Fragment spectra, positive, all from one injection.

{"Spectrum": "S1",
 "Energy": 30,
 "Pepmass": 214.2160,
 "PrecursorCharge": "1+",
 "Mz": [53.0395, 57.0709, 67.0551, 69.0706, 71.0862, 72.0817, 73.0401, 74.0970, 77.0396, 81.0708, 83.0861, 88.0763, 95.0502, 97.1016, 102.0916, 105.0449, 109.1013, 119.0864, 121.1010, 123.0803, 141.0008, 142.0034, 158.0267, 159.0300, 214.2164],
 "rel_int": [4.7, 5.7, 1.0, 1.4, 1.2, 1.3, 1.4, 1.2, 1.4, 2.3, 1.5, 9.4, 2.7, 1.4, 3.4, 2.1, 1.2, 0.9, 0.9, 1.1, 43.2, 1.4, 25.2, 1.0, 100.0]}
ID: Tentative composition C13H28NO+. This spectrum alone may not be enough to confirm it. Retention 16.4 min.

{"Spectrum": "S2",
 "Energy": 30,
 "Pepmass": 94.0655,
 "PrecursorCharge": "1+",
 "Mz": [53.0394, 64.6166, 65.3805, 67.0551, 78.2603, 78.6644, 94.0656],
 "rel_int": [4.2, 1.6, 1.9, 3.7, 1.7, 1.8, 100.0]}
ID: The ion is C6H8N+. (p = 1.00). Retention 16.4 min.
Peak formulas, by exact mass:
m/z 94.0656 C6H8N+ (precursor)
m/z 67.0551 C5H7+ (HCN lost)
m/z 53.0394 C4H5+ (C2H3N lost)

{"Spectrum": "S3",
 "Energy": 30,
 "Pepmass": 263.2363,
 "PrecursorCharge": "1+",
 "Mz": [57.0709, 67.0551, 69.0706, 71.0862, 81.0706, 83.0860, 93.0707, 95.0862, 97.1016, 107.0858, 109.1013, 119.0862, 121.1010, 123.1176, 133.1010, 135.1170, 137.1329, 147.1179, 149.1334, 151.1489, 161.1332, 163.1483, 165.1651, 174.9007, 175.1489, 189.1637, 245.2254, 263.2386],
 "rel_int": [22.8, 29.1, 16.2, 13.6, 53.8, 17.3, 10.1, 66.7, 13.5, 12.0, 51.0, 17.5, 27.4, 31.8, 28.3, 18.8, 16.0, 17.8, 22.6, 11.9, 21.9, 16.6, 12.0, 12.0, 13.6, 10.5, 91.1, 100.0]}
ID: The ion is C18H31O+. Class: Fatty Acyls. (p = 1.00). Retention 16.5 min.
Peak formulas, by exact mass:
m/z 263.2386 C18H31O+ (precursor)
m/z 189.1637 C14H21+ (C4H10O lost)
m/z 175.1489 C13H19+ (C5H12O lost)
m/z 165.1651 C12H21+ (C6H10O lost)
m/z 163.1483 C12H19+
m/z 161.1332 C12H17+
m/z 151.1489 C11H19+
m/z 149.1334 C11H17+
m/z 147.1179 C11H15+
m/z 137.1329 C10H17+
m/z 135.1170 C10H15+
m/z 133.1010 C10H13+
m/z 123.1176 C9H15+
m/z 121.1010 C9H13+
m/z 119.0862 C9H11+
m/z 109.1013 C8H13+
m/z 107.0858 C8H11+
m/z 97.1016 C7H13+
m/z 95.0862 C7H11+
m/z 93.0707 C7H9+
m/z 83.0860 C6H11+
m/z 81.0706 C6H9+
m/z 71.0862 C5H11+
m/z 69.0706 C5H9+
m/z 67.0551 C5H7+
m/z 57.0709 C4H9+

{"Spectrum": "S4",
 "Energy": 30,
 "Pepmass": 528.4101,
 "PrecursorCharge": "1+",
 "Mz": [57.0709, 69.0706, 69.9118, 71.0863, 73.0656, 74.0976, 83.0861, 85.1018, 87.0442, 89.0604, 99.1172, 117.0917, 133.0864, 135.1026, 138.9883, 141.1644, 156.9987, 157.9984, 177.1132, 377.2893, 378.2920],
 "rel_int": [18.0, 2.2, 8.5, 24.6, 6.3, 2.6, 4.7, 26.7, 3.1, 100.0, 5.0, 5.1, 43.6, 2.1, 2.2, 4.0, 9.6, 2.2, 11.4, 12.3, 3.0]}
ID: [M+NH4]+ of C26H54O9; a weak lead is CCCCCCCCCCOCCOCCOCCOCCOCCOCCOCCOCCO or something close to it. Class: Organooxygen compounds. (p = 0.70). Retention 16.6 min.
Peak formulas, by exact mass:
m/z 177.1132 C8H17O4+
m/z 156.9987 C2H5O8+
m/z 141.1644 C10H21+
m/z 133.0864 C6H13O3+
m/z 117.0917 C6H13O2+
m/z 99.1172 C7H15+
m/z 89.0604 C4H9O2+
m/z 85.1018 C6H13+
m/z 83.0861 C6H11+
m/z 73.0656 C4H9O+
m/z 71.0863 C5H11+
m/z 57.0709 C4H9+
Possible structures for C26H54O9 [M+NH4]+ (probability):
CCCCCCCCCCOCCOCCOCCOCCOCCOCCOCCOCCO 0.70
not listed 0.30

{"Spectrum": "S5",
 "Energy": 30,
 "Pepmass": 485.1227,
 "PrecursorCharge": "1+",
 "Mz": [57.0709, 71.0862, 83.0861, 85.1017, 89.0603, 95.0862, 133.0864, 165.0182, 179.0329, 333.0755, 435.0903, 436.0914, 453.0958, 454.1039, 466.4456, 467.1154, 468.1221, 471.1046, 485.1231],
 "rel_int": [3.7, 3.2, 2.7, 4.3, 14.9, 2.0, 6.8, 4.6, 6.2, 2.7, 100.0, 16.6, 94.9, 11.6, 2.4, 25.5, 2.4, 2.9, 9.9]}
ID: Precursor loses H2O to 467.1154. Low-mass fragments fit 133.0864 C6H13O3+, 89.0603 C4H9O2+. Retention 16.5 min.

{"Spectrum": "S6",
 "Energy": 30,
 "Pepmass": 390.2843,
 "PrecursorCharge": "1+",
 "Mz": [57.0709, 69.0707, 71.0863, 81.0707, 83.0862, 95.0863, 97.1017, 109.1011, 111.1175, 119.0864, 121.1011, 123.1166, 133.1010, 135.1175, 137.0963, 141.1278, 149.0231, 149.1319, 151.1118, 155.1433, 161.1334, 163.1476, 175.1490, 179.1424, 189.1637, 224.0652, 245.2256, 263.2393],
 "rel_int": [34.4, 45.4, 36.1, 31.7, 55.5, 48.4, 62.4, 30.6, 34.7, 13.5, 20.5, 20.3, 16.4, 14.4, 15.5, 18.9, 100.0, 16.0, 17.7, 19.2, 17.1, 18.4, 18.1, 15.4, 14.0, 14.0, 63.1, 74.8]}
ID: Tentative composition C20H40NO6+. This spectrum alone may not be enough to confirm it. (p = 0.69). Retention 16.7 min.
Peak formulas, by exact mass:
m/z 189.1637 C14H21+
m/z 175.1490 C13H19+
m/z 161.1334 C12H17+
m/z 155.1433 C10H19O+
m/z 151.1118 C10H15O+
m/z 149.0231 C8H5O3+
m/z 141.1278 C9H17O+
m/z 137.0963 C9H13O+
m/z 135.1175 C10H15+
m/z 133.1010 C10H13+
m/z 123.1166 C9H15+
m/z 121.1011 C9H13+
m/z 119.0864 C9H11+
m/z 111.1175 C8H15+
m/z 109.1011 C8H13+
m/z 97.1017 C7H13+
m/z 95.0863 C7H11+
m/z 83.0862 C6H11+
m/z 81.0707 C6H9+
m/z 71.0863 C5H11+
m/z 69.0707 C5H9+
m/z 57.0709 C4H9+

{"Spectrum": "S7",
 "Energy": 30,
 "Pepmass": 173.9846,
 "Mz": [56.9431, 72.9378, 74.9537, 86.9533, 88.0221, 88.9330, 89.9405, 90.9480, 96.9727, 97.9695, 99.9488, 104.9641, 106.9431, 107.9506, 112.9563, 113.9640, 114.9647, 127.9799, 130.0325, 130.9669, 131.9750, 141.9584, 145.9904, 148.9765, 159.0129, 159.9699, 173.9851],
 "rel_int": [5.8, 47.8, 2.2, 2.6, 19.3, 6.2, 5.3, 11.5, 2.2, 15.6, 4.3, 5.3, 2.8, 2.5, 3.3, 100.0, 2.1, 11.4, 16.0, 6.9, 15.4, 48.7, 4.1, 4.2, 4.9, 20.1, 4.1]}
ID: Reads as inorganic or metal-containing ion. (p = 0.80). Retention 16.4 min.

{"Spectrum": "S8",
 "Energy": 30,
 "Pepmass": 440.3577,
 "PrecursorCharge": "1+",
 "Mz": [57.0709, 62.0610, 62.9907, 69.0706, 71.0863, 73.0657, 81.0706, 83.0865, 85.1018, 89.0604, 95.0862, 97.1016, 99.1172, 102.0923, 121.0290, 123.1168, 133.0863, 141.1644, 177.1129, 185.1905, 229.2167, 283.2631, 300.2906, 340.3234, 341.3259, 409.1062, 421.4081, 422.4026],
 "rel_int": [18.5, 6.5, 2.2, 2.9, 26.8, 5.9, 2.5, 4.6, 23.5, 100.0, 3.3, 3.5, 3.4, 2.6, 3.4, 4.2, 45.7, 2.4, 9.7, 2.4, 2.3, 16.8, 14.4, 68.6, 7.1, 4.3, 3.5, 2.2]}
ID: Tentative composition C22H50NO7+. Class: Organooxygen compounds. (p = 0.83). Retention 16.5 min.
Peak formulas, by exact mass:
m/z 340.3234 C21H42NO2+
m/z 177.1129 C8H17O4+
m/z 133.0863 C6H13O3+
m/z 123.1168 C9H15+
m/z 89.0604 C4H9O2+
m/z 85.1018 C6H13+
m/z 83.0865 C6H11+
m/z 73.0657 C4H9O+
m/z 71.0863 C5H11+
m/z 57.0709 C4H9+

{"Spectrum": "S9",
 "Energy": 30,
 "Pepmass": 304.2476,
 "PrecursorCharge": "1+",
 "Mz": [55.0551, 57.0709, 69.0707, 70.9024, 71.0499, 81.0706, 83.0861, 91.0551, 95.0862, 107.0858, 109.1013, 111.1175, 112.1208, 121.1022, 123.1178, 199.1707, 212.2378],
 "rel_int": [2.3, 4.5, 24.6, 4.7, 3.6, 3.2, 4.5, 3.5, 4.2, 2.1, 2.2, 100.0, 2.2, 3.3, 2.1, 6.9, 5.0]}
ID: [M+NH4]+ of C16H30O4, probably 2,2,4-Trimethyl-1,3-pentadienol diisobutyrate, CC(C)C(=O)OCC(C)(C)C(OC(=O)C(C)C)C(C)C. Class: Carboxylic acids and derivatives. (p = 0.83). Retention 16.4 min.
Peak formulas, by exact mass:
m/z 212.2378 C14H30N+ (C2H4O4 lost)
m/z 199.1707 C12H23O2+
m/z 111.1175 C8H15+
m/z 95.0862 C7H11+
m/z 83.0861 C6H11+
m/z 69.0707 C5H9+
m/z 57.0709 C4H9+
Possible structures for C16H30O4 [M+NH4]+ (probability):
2,2,4-Trimethyl-1,3-pentadienol diisobutyrate, CC(C)C(=O)OCC(C)(C)C(OC(=O)C(C)C)C(C)C 0.83
(3-butanoyloxy-2,2,4-trimethylpentyl) butanoate, CCCC(=O)OCC(C)(C)C(OC(=O)CCC)C(C)C 0.04
not listed 0.13

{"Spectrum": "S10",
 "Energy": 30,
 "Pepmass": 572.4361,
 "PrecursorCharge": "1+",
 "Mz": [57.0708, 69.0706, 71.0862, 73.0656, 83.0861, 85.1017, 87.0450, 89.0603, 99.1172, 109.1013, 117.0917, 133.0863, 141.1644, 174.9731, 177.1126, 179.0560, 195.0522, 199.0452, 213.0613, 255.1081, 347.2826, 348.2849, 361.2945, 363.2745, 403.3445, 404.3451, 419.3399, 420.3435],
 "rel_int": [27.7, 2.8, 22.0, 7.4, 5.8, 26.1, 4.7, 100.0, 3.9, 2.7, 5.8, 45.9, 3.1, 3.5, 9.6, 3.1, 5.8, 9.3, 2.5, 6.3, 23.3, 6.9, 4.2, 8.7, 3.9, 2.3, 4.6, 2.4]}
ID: [M+NH4]+ of C28H58O10; a weak lead is CCCCCCCCCCOCCOCCOCCOCCOCCOCCOCCOCCOCCO or something close to it. Class: Organooxygen compounds. (p = 0.51). Retention 16.6 min.
Peak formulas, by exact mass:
m/z 255.1081 C9H19O8+
m/z 199.0452 C5H11O8+
m/z 177.1126 C8H17O4+
m/z 133.0863 C6H13O3+
m/z 117.0917 C6H13O2+
m/z 89.0603 C4H9O2+
m/z 87.0450 C4H7O2+
m/z 85.1017 C6H13+
m/z 83.0861 C6H11+
m/z 73.0656 C4H9O+
m/z 71.0862 C5H11+
m/z 57.0708 C4H9+
Possible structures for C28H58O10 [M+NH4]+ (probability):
CCCCCCCCCCOCCOCCOCCOCCOCCOCCOCCOCCOCCO 0.51
CC(C)CCCCCCCOCCOCCOCCOCCOCCOCCOCCOCCOCCO 0.04
not listed 0.45

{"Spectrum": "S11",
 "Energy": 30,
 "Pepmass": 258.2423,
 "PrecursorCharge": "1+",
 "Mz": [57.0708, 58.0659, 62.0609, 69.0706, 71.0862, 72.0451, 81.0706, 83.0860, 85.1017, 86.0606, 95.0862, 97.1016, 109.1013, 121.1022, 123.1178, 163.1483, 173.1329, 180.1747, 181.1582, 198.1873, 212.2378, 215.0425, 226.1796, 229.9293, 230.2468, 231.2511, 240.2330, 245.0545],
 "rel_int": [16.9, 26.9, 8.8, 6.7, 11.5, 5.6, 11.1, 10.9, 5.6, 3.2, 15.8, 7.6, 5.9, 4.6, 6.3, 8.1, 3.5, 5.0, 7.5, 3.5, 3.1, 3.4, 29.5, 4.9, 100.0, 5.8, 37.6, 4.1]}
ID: The ion is C15H32NO2+. (p = 0.99). Retention 16.4 min.
Peak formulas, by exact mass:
m/z 240.2330 C15H30NO+ (H2O lost)
m/z 180.1747 C12H22N+ (C3H10O2 lost)
m/z 163.1483 C12H19+ (C3H13NO2 lost)
m/z 123.1178 C9H15+
m/z 121.1022 C9H13+
m/z 109.1013 C8H13+
m/z 97.1016 C7H13+
m/z 95.0862 C7H11+
m/z 85.1017 C6H13+
m/z 83.0860 C6H11+
m/z 81.0706 C6H9+
m/z 72.0451 C3H6NO+
m/z 71.0862 C5H11+
m/z 69.0706 C5H9+
m/z 62.0609 C2H8NO+
m/z 58.0659 C3H8N+
m/z 57.0708 C4H9+

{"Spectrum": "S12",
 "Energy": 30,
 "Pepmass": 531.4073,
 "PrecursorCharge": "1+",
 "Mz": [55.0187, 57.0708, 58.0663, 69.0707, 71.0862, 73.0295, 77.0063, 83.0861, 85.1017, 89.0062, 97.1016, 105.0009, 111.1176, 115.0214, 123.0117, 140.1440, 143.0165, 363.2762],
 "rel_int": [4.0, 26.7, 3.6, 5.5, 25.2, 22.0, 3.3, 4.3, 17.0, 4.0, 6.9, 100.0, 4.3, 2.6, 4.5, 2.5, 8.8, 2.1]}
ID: Likely CCCCCCCCCCCCOC(=O)CCSCCC(=O)OCCCCCCC(O)CCCCC or a close isomer (C30H58O5S, [M+H]+). Class: Carboxylic acids and derivatives. (p = 0.85). Retention 16.5 min.
Peak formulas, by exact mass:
m/z 143.0165 C6H7O2S+
m/z 123.0117 C3H7O3S+
m/z 111.1176 C8H15+
m/z 105.0009 C3H5O2S+
m/z 97.1016 C7H13+
m/z 89.0062 C3H5OS+
m/z 85.1017 C6H13+
m/z 83.0861 C6H11+
m/z 73.0295 C3H5O2+
m/z 71.0862 C5H11+
m/z 69.0707 C5H9+
m/z 57.0708 C4H9+
Possible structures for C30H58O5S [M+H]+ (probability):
Didodecyl 3,3'-sulphinylbispropionate, CCCCCCCCCCCCOC(=O)CC[S+]([O-])CCC(=O)OCCCCCCCCCCCC 0.30
CCCCCCCCCCCCOC(=O)CCSCCC(=O)OCCCCCCC(O)CCCCC 0.05
CCCCCCCCCCCCOC(=O)CCSCC(O)C(=O)OCCCCCCCCCCCC 0.04
CC(C)CCCCCCCCCOC(=O)CC[S+]([O-])CCC(=O)OCCCCCCCCCC(C)C (in silico) 0.03
CCCCCCCCCCCCOC(=O)CCSCCC(=O)OCCCCCCCCCCCCO (in silico) 0.03
not listed 0.55

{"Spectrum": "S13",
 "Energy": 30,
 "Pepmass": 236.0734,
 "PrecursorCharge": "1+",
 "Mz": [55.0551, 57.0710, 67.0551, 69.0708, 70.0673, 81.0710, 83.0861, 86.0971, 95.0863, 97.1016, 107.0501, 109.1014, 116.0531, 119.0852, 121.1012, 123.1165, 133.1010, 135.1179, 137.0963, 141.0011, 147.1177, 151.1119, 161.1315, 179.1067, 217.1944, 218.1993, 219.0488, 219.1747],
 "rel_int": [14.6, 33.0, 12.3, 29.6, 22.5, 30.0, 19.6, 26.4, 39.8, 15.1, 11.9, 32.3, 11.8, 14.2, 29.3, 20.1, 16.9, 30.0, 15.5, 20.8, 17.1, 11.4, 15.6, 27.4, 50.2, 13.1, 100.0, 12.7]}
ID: Tentative composition C12H14NO2S+. (p = 0.78). Retention 16.5 min.
Peak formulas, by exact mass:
m/z 219.0488 C12H11O2S+ (NH3 lost)
m/z 141.0011 C6H5O2S+ (C6H9N lost)
m/z 137.0963 C9H13O+ (C3HNOS lost)
m/z 133.1010 C10H13+
m/z 121.1012 C9H13+
m/z 119.0852 C9H11+
m/z 107.0501 C7H7O+
m/z 95.0863 C7H11+
m/z 83.0861 C6H11+
m/z 81.0710 C6H9+
m/z 69.0708 C5H9+
m/z 67.0551 C5H7+
m/z 57.0710 C4H9+
m/z 55.0551 C4H7+
Possible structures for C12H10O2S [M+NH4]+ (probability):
Diphenylsulfone, O=S(=O)(c1ccccc1)c1ccccc1 0.21
not listed 0.79

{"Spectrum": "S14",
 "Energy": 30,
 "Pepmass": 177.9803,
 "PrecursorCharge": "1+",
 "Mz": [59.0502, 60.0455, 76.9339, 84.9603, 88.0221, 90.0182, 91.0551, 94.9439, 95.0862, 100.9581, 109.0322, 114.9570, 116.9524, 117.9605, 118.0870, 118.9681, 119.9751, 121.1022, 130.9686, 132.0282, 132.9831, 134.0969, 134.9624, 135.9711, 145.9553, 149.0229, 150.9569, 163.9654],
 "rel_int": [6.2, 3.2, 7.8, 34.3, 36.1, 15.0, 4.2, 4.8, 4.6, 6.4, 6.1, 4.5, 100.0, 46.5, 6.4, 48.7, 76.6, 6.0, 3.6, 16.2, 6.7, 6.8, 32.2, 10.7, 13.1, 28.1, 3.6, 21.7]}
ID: Reads as inorganic or metal-containing ion. (p = 0.80). Retention 16.5 min.

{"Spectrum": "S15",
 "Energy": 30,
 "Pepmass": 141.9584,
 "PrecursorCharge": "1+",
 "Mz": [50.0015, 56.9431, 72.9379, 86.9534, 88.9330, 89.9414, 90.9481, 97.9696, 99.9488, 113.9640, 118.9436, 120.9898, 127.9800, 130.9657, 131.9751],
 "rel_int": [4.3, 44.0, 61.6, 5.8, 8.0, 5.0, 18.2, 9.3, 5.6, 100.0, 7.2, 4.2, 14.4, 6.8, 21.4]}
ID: Reads as inorganic or metal-containing ion. (p = 0.80). Retention 16.3 min.

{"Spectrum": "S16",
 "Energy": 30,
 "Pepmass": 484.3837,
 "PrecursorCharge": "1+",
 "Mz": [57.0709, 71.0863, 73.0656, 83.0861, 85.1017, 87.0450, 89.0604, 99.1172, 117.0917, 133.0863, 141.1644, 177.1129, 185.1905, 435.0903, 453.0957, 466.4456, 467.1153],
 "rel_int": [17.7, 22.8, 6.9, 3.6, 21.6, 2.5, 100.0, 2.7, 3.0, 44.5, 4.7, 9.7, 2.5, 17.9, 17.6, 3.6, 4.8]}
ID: [M+NH4]+ of C24H50O8; a weak lead is CCCCCCCCCCOCCOCCOCCOCCOCCOCCOCCO or something close to it. Class: Organooxygen compounds. (p = 0.65). Retention 16.6 min.
Peak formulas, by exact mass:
m/z 177.1129 C8H17O4+
m/z 141.1644 C10H21+
m/z 133.0863 C6H13O3+
m/z 89.0604 C4H9O2+
m/z 85.1017 C6H13+
m/z 73.0656 C4H9O+
m/z 71.0863 C5H11+
m/z 57.0709 C4H9+
Possible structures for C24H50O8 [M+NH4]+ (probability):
CCCCCCCCCCOCCOCCOCCOCCOCCOCCOCCO 0.65
not listed 0.35

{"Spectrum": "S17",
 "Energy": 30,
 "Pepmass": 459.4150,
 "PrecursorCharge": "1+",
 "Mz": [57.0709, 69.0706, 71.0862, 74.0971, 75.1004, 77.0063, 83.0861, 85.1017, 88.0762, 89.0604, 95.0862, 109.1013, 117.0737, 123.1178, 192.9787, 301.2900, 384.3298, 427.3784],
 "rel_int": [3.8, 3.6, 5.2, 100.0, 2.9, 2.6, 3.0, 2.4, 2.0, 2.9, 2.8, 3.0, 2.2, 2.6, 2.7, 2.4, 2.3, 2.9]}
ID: Low-mass fragments fit 74.0971 C4H12N+, 71.0862 C5H11+. Formula candidates: C26H55N2O4+ 0.29. Retention 16.6 min.

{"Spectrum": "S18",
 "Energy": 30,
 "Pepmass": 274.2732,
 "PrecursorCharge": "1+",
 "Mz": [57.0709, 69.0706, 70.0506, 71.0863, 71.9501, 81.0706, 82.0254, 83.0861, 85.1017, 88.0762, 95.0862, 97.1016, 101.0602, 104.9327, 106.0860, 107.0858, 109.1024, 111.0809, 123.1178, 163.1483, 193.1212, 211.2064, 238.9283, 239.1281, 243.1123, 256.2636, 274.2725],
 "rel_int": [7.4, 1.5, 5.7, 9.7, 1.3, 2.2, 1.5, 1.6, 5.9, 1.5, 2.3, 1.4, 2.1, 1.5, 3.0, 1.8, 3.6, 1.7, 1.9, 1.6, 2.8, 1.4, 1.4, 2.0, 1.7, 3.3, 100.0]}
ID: Precursor loses H2O to 256.2636. Low-mass fragments fit 88.0762 C4H10NO+, 85.1017 C6H13+, 71.0863 C5H11+, 69.0706 C5H9+. Retention 16.6 min.

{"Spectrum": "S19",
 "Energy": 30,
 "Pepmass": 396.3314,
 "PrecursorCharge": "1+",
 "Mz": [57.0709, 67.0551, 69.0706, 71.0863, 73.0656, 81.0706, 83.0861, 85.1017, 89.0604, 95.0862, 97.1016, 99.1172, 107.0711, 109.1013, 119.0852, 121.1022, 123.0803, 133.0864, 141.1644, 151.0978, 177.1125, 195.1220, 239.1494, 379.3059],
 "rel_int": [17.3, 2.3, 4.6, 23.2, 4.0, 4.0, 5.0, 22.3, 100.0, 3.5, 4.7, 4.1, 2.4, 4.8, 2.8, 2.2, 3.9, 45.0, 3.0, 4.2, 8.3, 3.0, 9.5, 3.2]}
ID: [M+NH4]+ of C20H42O6; a weak lead is 2-[2-[2-[2-(2-decoxyethoxy)ethoxy]ethoxy]ethoxy]ethanol, CCCCCCCCCCOCCOCCOCCOCCOCCO or something close to it. Class: Organooxygen compounds. (p = 0.52). Retention 16.5 min.
Peak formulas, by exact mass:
m/z 239.1494 C10H23O6+
m/z 177.1125 C8H17O4+
m/z 151.0978 C6H15O4+
m/z 133.0864 C6H13O3+
m/z 109.1013 C8H13+
m/z 99.1172 C7H15+
m/z 97.1016 C7H13+
m/z 89.0604 C4H9O2+
m/z 85.1017 C6H13+
m/z 83.0861 C6H11+
m/z 73.0656 C4H9O+
m/z 71.0863 C5H11+
m/z 69.0706 C5H9+
m/z 57.0709 C4H9+
Possible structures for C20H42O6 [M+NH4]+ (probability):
2-[2-[2-[2-(2-decoxyethoxy)ethoxy]ethoxy]ethoxy]ethanol, CCCCCCCCCCOCCOCCOCCOCCOCCO 0.52
CCCCC(C)CCCCOCCOCCOCCOCCOCCO 0.06
CCCCCCC(C)CCOCCOCCOCCOCCOCCO 0.05
CC(C)CCCCCCCOCCOCCOCCOCCOCCO 0.04
CCCCCC(C)CCCOCCOCCOCCOCCOCCO 0.04
not listed 0.29

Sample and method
Organism or sample type: Homo sapiens
Acquired on: Agilent 6545 QTOF
Preparation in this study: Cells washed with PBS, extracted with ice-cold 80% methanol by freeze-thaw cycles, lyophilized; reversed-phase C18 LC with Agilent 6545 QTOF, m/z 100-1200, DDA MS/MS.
This injection: strain: MDA-MB-231; material: breast cancer cells; genotype: KDM2B knockdown (shKDM2B); extract: 80% methanol; chromatography: Reversed phase; Agilent InfityLab Poroshell 120 SB-C18 (100 x 2.1mm, 2.7um)
Project: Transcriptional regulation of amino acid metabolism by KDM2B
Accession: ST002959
